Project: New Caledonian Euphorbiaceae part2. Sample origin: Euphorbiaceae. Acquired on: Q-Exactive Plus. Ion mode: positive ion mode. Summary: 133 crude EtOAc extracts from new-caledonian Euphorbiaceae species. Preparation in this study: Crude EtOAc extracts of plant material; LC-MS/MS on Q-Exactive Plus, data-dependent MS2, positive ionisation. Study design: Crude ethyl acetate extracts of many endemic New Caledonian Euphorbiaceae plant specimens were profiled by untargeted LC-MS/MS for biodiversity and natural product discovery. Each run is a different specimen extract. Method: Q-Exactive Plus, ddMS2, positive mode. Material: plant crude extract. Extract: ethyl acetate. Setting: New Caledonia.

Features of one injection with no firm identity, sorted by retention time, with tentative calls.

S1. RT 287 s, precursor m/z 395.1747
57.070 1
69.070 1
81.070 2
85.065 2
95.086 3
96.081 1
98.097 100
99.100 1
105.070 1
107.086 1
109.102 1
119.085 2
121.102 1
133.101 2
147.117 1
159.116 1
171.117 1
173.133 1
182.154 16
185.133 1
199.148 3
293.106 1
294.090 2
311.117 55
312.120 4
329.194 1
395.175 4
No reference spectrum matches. Formula: undetermined. Small ions: 98.097 C6H12N+.

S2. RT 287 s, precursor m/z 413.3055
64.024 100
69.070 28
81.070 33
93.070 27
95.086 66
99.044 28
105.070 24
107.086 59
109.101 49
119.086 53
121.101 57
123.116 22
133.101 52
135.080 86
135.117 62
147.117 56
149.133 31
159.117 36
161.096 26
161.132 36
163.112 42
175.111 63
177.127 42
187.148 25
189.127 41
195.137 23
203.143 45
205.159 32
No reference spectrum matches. Formula: undetermined. Small ions: 163.112 C11H15O+, 161.132 C12H17+, 159.117 C12H15+, 149.133 C11H17+, 147.117 C11H15+, 135.080 C9H11O+, 133.101 C10H13+, 123.116 C9H15+, 119.086 C9H11+, 109.101 C8H13+, 107.086 C8H11+, 105.070 C8H9+, 99.044 C5H7O2+, 95.086 C7H11+, 93.070 C7H9+, 81.070 C6H9+, 69.070 C5H9+.

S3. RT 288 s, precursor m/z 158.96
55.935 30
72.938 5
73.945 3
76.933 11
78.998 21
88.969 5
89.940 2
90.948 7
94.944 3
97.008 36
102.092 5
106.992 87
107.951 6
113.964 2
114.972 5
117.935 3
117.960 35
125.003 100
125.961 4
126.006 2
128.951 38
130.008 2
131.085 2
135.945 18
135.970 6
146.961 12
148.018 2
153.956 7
Likely calcium adduct ion: CaC4H2NO2Na+.

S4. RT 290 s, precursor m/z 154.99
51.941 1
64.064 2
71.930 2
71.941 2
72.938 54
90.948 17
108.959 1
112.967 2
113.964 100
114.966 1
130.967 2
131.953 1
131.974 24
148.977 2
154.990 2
Likely inorganic or metal-containing ion.

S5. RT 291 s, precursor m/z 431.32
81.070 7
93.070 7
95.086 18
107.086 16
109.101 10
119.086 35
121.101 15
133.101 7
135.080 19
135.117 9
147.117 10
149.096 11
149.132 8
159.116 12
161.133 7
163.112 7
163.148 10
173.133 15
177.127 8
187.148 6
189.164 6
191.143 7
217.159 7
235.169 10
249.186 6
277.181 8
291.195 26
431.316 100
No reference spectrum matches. Formula: undetermined. Small ions: 173.133 C13H17+, 163.148 C12H19+, 163.112 C11H15O+, 161.133 C12H17+, 149.132 C11H17+, 149.096 C10H13O+, 147.117 C11H15+, 135.080 C9H11O+, 133.101 C10H13+, 119.086 C9H11+, 109.101 C8H13+, 107.086 C8H11+, 95.086 C7H11+, 93.070 C7H9+, 81.070 C6H9+.

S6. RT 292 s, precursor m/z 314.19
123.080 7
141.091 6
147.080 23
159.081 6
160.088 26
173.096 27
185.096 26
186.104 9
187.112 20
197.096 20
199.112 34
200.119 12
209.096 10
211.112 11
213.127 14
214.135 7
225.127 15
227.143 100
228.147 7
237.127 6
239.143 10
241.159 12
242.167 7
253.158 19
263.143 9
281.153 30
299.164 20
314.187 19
Likely calcium adduct ion: CaC17H31ONa+.

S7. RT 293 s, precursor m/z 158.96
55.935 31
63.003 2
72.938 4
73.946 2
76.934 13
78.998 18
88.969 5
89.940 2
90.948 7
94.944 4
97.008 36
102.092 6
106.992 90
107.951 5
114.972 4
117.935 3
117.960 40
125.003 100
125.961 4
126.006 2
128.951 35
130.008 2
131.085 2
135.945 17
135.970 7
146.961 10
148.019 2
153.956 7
Likely calcium adduct ion: CaC4H2NO2Na+.

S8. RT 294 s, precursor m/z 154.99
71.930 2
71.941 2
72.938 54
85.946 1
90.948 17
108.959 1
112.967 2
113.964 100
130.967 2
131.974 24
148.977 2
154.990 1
Likely inorganic or metal-containing ion.

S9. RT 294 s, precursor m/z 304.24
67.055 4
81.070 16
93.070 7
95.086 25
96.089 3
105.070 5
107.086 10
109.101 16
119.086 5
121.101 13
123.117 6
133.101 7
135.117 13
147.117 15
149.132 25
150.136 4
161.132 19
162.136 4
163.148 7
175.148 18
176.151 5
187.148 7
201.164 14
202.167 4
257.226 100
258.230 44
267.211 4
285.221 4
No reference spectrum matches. Formula: undetermined. Small ions: 163.148 C12H19+, 161.132 C12H17+, 149.132 C11H17+, 147.117 C11H15+, 133.101 C10H13+, 123.117 C9H15+, 109.101 C8H13+, 107.086 C8H11+, 95.086 C7H11+, 93.070 C7H9+, 81.070 C6H9+.

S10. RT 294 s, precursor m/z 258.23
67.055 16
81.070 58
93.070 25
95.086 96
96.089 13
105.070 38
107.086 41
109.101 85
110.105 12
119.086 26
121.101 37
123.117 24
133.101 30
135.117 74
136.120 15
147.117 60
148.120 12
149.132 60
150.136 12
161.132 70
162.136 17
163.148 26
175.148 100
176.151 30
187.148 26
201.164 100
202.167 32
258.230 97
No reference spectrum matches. Formula: undetermined.

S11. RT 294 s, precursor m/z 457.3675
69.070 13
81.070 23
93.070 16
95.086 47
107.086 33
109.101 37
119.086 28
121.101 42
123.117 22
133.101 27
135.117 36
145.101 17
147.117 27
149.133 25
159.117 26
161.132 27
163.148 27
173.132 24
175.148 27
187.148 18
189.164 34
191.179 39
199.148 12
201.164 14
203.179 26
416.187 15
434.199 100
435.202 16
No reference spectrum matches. Formula: undetermined. Small ions: 173.132 C13H17+, 163.148 C12H19+, 161.132 C12H17+, 159.117 C12H15+, 149.133 C11H17+, 147.117 C11H15+, 145.101 C11H13+, 133.101 C10H13+, 123.117 C9H15+, 119.086 C9H11+, 109.101 C8H13+, 107.086 C8H11+, 95.086 C7H11+, 93.070 C7H9+, 81.070 C6H9+, 69.070 C5H9+.

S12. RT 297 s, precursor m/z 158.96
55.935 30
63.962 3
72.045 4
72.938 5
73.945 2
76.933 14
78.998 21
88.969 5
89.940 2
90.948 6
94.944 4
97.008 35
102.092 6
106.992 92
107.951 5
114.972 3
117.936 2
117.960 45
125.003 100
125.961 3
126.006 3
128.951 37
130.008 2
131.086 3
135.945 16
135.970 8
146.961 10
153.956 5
Likely calcium adduct ion: CaC4H2NO2Na+.

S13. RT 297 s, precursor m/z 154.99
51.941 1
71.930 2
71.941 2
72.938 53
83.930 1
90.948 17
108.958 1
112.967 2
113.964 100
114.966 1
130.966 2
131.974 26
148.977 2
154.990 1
Likely inorganic or metal-containing ion.

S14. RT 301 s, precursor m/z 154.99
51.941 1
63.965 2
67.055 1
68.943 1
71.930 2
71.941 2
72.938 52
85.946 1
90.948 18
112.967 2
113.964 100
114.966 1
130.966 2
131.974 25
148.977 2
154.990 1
Likely inorganic or metal-containing ion.

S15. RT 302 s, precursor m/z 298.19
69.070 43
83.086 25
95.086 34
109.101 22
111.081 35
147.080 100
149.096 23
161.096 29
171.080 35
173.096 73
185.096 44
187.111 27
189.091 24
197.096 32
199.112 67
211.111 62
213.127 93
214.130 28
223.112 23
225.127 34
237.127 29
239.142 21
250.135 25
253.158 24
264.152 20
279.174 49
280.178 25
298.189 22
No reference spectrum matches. Formula: undetermined. Small ions: 111.081 C7H11O+, 109.101 C8H13+, 95.086 C7H11+, 83.086 C6H11+, 69.070 C5H9+.

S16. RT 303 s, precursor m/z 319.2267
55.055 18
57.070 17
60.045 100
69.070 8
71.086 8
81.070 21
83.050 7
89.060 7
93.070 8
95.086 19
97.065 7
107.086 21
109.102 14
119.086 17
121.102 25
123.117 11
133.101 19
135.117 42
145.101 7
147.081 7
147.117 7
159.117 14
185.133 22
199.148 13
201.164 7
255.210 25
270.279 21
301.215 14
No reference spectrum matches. Formula: undetermined. Small ions: 159.117 C12H15+, 147.117 C11H15+, 133.101 C10H13+, 123.117 C9H15+, 119.086 C9H11+, 109.102 C8H13+, 107.086 C8H11+, 97.065 C6H9O+, 95.086 C7H11+, 93.070 C7H9+, 89.060 C4H9O2+, 83.050 C5H7O+, 81.070 C6H9+, 71.086 C5H11+, 69.070 C5H9+, 60.045 C2H6NO+, 57.070 C4H9+, 55.055 C4H7+.

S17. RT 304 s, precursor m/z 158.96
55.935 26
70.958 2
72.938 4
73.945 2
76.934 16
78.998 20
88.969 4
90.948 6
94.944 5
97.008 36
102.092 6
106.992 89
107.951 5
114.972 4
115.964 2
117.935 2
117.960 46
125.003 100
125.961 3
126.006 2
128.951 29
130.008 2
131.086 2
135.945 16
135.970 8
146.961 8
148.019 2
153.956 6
Likely calcium adduct ion: CaC4H2NO2Na+.

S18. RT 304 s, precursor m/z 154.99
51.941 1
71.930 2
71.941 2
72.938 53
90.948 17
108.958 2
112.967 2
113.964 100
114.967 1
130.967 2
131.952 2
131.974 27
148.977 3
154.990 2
Likely inorganic or metal-containing ion.

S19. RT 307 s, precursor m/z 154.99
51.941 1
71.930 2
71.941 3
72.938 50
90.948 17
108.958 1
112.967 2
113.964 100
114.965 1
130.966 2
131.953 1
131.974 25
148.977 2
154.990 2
Likely inorganic or metal-containing ion.
